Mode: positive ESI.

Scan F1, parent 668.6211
SHORT (0-10%)	184.0727; 285.2690; 297.2787; 313.3002; 664.9354; 665.4435; 665.9534
MEDIUM (10-40%)	284.2665; 312.2968
TALL (40-100%)	283.2625 [C18H35O2+]; 311.2944 [C20H39O2+]; 668.6193 [precursor]
Tentative composition C41H82NO5+. Elutes at 8.9 min.

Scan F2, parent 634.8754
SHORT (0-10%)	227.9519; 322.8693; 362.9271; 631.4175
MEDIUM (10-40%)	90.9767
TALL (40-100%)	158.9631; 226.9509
Reads as inorganic or metal-containing ion. Elutes at 9.9 min.

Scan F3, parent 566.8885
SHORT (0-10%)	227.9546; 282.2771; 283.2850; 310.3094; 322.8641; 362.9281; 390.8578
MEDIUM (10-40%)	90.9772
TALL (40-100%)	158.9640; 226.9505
Reads as inorganic or metal-containing ion. Elutes at 9.9 min.

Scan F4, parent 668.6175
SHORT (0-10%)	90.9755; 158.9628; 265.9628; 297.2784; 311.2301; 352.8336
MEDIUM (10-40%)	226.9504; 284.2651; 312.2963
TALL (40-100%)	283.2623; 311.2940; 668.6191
Candidate ion formulas, none certain: C41H82NO5+ (50% of fragment height). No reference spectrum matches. Elutes at 10.1 min.

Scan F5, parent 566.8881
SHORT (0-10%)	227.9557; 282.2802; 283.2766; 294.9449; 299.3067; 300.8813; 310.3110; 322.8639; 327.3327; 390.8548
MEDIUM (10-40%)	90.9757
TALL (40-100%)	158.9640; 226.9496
Reads as inorganic or metal-containing ion. Elutes at 9.9 min.

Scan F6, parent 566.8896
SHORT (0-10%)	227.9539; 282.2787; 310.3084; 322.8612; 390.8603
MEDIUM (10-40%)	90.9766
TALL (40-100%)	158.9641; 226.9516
Reads as inorganic or metal-containing ion. Elutes at 9.7 min.

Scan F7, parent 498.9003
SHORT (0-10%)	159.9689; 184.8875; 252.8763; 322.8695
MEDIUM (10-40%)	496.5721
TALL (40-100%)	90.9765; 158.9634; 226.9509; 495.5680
Reads as inorganic or metal-containing ion. Elutes at 10.1 min.

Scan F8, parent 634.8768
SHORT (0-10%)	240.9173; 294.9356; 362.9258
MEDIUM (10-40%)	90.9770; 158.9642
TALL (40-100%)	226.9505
Reads as inorganic or metal-containing ion. Elutes at 10.0 min.

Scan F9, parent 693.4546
SHORT (0-10%)	97.1017 [C7H13+]; 125.0981; 184.0752; 211.0925 [C9H16NaO4+]; 212.0989; 227.1279 [C12H19O4+]; 309.2766; 311.2928 [C20H39O2+]; 415.2363; 437.2128 [C21H34NaO8+]; 483.3637 [C26H52NaO6+]; 506.3517; 690.4621; 690.6802; 691.4367; 691.5140
MEDIUM (10-40%)	505.3504
TALL (40-100%)	693.4540 [precursor]
Tentative composition C37H66NaO10+. Elutes at 9.0 min.

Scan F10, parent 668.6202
SHORT (0-10%)	184.0719; 284.2278; 285.2690; 297.2832; 313.2981; 409.1853; 477.3143; 665.3501; 666.4292
MEDIUM (10-40%)	284.2664; 312.2972; 665.4203; 668.6196 [precursor]
TALL (40-100%)	283.2626 [C18H35O2+]; 311.2946 [C20H39O2+]
Tentative composition C41H82NO5+. Elutes at 8.8 min.

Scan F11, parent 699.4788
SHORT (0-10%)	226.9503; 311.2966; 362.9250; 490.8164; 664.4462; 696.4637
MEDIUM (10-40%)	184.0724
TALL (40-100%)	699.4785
Tentative composition C38H69NO8P+. The selected precursor is its M+1 isotope peak. Elutes at 9.0 min.

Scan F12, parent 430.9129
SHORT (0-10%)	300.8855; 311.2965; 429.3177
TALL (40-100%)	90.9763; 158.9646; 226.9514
Reads as inorganic or metal-containing ion. Elutes at 9.7 min.

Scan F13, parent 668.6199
SHORT (0-10%)	170.1176; 184.0738; 283.1703; 285.2709; 297.2813; 311.2297; 313.2966; 409.1837; 451.2393; 665.4225; 666.4258; 666.6198
MEDIUM (10-40%)	284.2655; 312.2980; 668.6217
TALL (40-100%)	283.2626 [C18H35O2+]; 311.2943 [C20H39O2+]
Tentative composition C41H82NO5+. Elutes at 8.7 min.

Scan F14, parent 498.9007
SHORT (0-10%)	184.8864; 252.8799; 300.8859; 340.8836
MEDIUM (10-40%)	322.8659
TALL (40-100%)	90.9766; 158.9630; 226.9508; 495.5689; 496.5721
Reads as inorganic or metal-containing ion. Elutes at 10.1 min.

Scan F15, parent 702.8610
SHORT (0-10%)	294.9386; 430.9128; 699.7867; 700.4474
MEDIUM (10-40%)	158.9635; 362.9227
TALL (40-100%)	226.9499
Likely salt cluster ion: C7H14O21P2Na9+. This scan alone may not settle the call. Elutes at 10.2 min.

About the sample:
Sample origin: Mus musculus
Mass spectrometer: impact
Preparation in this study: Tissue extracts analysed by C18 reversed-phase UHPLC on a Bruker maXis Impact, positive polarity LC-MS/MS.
Method: C18 RP-UHPLC positive maXis Impact
Material: vagina
Keywords: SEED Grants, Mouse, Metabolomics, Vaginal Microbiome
